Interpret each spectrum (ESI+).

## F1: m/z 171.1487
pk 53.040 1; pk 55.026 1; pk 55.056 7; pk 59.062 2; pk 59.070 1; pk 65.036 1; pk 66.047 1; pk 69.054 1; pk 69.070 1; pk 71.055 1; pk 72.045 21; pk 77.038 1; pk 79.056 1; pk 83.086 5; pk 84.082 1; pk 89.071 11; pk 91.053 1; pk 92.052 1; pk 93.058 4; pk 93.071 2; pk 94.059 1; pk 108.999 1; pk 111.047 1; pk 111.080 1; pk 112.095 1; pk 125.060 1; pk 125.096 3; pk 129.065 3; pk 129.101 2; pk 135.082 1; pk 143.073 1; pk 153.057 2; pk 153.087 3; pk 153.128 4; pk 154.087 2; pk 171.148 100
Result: Low-mass fragments fit 89.071 C3H9N2O+, 83.086 C6H11+, 72.045 C3H6NO+. Retention time: 0.2 min.

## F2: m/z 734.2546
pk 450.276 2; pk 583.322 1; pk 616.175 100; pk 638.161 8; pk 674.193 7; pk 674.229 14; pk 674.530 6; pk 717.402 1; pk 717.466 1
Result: Precursor loses C2H4O2 to 674.229. Tentative formulas, best first: C31H44NO19+ 0.09. Retention time: 3.2 min.

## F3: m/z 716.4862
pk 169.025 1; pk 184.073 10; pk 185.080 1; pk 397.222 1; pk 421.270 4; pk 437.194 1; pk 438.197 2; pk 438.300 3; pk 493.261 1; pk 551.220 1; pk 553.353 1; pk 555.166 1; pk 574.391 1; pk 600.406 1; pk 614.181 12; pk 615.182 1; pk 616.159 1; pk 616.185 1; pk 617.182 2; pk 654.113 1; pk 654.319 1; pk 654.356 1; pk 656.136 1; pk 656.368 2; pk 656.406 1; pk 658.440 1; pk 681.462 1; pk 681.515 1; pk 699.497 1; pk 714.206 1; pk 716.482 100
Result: Best ion formula, uncertain: C38H71NO9P+. (p = 0.59). Retention time: 3.3 min.

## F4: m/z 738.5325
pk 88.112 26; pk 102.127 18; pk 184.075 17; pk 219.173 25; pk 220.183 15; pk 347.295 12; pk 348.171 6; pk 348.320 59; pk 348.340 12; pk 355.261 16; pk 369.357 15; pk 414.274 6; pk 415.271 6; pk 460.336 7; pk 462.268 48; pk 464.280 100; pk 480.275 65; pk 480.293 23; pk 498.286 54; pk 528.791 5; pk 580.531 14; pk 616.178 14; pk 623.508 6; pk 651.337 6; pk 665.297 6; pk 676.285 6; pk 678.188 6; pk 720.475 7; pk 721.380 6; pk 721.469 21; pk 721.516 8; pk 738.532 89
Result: Low-mass fragments fit 102.127 C6H16N+, 88.112 C5H14N+. Retention time: 3.9 min.

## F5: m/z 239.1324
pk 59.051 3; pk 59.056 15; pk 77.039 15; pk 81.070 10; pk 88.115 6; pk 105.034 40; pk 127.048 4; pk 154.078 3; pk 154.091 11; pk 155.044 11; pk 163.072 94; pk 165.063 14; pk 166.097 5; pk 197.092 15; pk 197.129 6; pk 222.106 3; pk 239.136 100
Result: Low-mass fragments fit 81.070 C6H9+, 77.039 C6H5+. Retention time: 5.0 min.

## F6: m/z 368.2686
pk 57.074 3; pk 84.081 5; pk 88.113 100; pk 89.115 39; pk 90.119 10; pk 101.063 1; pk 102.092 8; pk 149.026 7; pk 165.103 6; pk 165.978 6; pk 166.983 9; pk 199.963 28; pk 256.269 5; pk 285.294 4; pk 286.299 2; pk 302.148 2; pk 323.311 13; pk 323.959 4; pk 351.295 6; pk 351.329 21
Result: Low-mass fragments fit 88.113 C5H14N+, 84.081 C5H10N+. Retention time: 5.2 min.

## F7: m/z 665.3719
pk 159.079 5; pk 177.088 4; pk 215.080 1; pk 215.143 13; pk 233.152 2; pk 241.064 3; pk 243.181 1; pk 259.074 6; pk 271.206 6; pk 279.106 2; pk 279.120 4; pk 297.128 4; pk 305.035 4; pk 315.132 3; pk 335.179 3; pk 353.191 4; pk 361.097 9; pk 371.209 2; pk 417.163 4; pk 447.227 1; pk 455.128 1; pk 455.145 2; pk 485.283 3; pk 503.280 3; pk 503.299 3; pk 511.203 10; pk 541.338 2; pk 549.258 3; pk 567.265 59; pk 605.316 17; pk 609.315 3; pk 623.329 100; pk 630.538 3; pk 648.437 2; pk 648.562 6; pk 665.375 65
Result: Tentative formulas, best first: C32H57O14+ 0.08. Retention time: 7.4 min.

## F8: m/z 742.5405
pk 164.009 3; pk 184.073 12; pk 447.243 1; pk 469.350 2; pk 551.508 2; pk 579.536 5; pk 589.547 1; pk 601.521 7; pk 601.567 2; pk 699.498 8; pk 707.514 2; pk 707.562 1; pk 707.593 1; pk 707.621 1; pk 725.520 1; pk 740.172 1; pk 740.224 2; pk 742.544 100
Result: Precursor loses C2H8NO4P to 601.521. Best ion formula, uncertain: C41H77NO8P+. (p = 0.73). Retention time: 7.4 min.

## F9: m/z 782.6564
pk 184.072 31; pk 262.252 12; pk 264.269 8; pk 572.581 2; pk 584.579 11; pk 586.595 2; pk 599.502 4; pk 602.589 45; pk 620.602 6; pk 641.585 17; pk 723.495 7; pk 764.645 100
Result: Precursor loses H2O to 764.645, C6H12O6 to 602.589. Retention time: 7.5 min.

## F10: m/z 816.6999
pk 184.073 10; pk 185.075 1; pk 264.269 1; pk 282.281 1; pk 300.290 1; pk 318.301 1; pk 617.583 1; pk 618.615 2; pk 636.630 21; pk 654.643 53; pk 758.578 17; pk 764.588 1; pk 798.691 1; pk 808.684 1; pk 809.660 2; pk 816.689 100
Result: Precursor loses C6H10O5 to 654.643, C6H12O6 to 636.630. Retention time: 8.0 min.

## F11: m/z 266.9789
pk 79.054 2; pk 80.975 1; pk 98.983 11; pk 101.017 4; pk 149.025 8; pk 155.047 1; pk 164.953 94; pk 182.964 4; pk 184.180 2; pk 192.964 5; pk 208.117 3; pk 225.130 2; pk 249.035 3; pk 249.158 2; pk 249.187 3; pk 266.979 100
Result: Reads as inorganic or metal-containing ion. (p = 0.80). Retention time: 8.1 min.

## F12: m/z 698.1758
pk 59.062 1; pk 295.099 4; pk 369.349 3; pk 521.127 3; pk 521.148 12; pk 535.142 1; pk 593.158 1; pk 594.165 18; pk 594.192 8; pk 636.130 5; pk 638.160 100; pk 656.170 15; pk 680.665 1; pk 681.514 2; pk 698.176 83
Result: Tentative formulas, best first: C33H32NO16+ 0.08. Retention time: 8.2 min.

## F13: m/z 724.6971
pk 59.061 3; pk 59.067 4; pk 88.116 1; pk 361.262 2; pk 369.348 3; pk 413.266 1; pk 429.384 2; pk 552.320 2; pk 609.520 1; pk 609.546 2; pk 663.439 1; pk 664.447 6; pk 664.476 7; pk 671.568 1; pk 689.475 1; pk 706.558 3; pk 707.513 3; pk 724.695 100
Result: Best ion formula, uncertain: C49H90NO2+. Retention time: 8.3 min.

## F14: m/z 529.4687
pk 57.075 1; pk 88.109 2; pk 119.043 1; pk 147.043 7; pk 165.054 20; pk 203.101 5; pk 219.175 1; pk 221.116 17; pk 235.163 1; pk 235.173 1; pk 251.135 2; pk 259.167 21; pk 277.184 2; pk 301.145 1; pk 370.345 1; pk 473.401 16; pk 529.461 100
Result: Precursor loses C4H8 to 473.401. Tentatively CCCCCCCCCCCCCCCCCCOC(=O)C=Cc1cc(C(C)(C)C)c(O)c(C(C)(C)C)c1 or a related isomer (C35H60O3, [M+H]+). (p = 0.67). Retention time: 8.4 min.
Ranked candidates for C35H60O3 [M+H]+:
CCCCCCCCCCCCCCCCCCOC(=O)C=Cc1cc(C(C)(C)C)c(O)c(C(C)(C)C)c1 (0.67)
none of these (0.33)

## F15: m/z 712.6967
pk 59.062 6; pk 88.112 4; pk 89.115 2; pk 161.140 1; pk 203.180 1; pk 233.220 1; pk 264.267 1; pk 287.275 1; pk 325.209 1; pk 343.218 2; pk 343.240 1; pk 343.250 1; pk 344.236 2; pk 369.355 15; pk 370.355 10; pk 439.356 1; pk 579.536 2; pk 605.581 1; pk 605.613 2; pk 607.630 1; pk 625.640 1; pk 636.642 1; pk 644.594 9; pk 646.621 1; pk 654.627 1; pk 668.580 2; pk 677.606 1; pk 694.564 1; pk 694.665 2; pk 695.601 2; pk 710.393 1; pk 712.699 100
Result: Best ion formula, uncertain: C48H90NO2+. Retention time: 8.5 min.

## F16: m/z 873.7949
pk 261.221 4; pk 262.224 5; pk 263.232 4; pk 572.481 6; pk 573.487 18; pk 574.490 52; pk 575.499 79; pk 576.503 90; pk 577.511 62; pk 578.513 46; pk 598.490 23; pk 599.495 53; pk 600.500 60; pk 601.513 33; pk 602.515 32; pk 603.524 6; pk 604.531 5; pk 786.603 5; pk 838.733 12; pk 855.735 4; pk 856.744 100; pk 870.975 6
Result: Best ion formula, uncertain: C56H105O6+. Another ion of the same compound would help confirm this. Retention time: 10.1 min.

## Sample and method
Organism: Mus musculus
This injection: strain: C57BL/6; time: 24 weeks of age; treatment: high-fat diet plus streptozotocin; material: plasma
Title: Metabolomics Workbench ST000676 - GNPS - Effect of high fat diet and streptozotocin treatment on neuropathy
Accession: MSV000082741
